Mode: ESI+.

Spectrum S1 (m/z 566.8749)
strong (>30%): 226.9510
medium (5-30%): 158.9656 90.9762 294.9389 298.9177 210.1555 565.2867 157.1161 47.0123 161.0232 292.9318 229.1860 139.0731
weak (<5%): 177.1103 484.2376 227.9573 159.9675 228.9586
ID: Likely inorganic or metal-containing ion. Retention time: 38.1 min.

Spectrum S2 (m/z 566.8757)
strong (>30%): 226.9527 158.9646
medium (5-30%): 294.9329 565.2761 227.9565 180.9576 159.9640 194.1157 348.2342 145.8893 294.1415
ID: Likely inorganic or metal-containing ion. Retention time: 37.9 min.

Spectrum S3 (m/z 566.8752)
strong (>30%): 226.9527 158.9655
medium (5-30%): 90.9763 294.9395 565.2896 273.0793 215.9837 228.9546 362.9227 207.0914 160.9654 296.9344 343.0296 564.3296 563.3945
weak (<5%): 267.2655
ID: Likely inorganic or metal-containing ion. Retention time: 38.1 min.

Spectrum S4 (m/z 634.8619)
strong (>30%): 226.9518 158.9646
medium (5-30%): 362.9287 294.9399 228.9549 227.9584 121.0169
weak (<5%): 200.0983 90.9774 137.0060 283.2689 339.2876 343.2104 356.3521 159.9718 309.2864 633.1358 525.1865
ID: Likely inorganic or metal-containing ion. Retention time: 38.0 min.

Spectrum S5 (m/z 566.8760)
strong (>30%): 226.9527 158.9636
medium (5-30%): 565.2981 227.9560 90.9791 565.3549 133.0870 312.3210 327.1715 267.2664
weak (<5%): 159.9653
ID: Likely inorganic or metal-containing ion. Retention time: 38.0 min.

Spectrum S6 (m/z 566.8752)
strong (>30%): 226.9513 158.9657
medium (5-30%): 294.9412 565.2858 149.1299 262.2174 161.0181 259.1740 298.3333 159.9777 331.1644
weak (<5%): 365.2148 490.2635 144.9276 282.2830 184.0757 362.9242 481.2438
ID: Likely inorganic or metal-containing ion. Retention time: 37.9 min.

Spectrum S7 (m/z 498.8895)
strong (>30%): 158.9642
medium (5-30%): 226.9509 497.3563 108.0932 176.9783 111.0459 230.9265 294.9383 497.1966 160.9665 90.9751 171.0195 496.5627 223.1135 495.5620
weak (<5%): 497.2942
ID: Likely inorganic or metal-containing ion. Retention time: 38.3 min.

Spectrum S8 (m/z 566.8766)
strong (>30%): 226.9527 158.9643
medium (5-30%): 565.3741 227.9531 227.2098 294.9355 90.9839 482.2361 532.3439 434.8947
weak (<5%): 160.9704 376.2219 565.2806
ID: Likely inorganic or metal-containing ion. Retention time: 38.3 min.

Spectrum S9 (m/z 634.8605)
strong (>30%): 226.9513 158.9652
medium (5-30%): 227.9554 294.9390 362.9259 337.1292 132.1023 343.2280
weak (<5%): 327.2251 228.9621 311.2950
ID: Likely inorganic or metal-containing ion. Retention time: 38.1 min.

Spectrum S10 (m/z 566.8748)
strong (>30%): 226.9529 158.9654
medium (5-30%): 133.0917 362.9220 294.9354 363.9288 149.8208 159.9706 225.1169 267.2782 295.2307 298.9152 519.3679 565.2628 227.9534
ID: Likely inorganic or metal-containing ion. Retention time: 38.0 min.

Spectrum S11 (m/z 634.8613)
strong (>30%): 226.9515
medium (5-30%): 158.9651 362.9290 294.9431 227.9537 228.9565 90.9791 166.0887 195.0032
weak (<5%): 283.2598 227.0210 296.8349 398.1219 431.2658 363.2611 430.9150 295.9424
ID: Likely inorganic or metal-containing ion. Retention time: 37.9 min.

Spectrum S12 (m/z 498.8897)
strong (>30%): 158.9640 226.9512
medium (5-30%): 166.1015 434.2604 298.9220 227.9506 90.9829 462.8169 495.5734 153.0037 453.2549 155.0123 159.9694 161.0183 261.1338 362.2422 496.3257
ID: Likely inorganic or metal-containing ion. Retention time: 38.3 min.

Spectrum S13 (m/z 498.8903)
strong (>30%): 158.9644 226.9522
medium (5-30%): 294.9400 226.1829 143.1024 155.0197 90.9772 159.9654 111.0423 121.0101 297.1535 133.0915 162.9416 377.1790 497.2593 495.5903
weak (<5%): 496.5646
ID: Likely inorganic or metal-containing ion. Retention time: 38.3 min.

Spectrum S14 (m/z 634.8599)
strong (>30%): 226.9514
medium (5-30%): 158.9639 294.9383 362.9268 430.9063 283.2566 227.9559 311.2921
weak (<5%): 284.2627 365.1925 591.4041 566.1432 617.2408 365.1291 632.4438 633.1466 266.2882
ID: Likely inorganic or metal-containing ion. Retention time: 38.3 min.

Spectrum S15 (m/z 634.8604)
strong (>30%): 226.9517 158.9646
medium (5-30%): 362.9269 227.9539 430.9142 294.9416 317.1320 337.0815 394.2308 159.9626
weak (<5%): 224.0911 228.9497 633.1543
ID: Likely inorganic or metal-containing ion. Retention time: 37.9 min.

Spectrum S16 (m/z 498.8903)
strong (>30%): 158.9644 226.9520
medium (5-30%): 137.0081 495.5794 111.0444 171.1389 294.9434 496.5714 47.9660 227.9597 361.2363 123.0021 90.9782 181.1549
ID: Likely inorganic or metal-containing ion. Retention time: 38.1 min.

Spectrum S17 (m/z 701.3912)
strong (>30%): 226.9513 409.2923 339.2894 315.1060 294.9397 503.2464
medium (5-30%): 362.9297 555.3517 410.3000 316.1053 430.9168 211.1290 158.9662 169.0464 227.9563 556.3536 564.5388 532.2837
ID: No confident match or formula. Retention time: 38.1 min.

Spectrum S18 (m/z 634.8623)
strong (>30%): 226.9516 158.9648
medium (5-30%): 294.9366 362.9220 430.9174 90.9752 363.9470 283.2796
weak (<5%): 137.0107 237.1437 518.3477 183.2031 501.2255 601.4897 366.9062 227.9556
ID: Likely inorganic or metal-containing ion. Retention time: 38.1 min.

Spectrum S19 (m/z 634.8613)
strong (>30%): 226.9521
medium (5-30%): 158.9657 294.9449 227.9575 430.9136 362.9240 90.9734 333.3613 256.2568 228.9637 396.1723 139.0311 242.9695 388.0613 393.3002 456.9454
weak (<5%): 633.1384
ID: Likely inorganic or metal-containing ion. Retention time: 38.3 min.

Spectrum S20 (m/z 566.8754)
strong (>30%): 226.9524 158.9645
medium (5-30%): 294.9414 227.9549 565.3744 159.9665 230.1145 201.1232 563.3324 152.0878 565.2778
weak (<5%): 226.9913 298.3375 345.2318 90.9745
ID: Likely inorganic or metal-containing ion. Retention time: 38.2 min.

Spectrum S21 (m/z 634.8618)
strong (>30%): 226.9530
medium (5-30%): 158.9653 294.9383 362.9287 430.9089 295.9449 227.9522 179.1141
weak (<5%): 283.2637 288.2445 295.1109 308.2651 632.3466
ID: Likely inorganic or metal-containing ion. Retention time: 38.3 min.

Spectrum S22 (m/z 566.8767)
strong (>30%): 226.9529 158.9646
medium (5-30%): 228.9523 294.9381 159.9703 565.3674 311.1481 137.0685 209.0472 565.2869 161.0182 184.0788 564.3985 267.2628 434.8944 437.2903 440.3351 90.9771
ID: Likely inorganic or metal-containing ion. Retention time: 38.2 min.

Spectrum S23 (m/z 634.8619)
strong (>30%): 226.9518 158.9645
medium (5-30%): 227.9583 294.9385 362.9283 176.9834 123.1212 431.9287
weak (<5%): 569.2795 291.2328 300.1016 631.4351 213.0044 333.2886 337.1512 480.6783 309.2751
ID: Likely inorganic or metal-containing ion. Retention time: 37.9 min.

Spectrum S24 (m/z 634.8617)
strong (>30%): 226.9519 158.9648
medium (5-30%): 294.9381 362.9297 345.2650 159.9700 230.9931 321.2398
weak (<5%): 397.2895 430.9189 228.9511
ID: Likely inorganic or metal-containing ion. Retention time: 38.0 min.

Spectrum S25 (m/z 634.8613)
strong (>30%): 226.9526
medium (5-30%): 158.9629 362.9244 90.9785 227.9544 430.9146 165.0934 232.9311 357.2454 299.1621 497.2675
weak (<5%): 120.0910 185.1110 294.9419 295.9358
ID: Likely inorganic or metal-containing ion. Retention time: 38.0 min.

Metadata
Organism or sample type: Pseudomonas aeruginosa
MS platform: maXis
Preparation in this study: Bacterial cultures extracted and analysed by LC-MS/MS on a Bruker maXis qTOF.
Strain: PAO1
Treatment: phenazine-1-carboxamide
Genotype: wild type
Title: Paeruginosa PAO1 - PhzF2 metabolomics
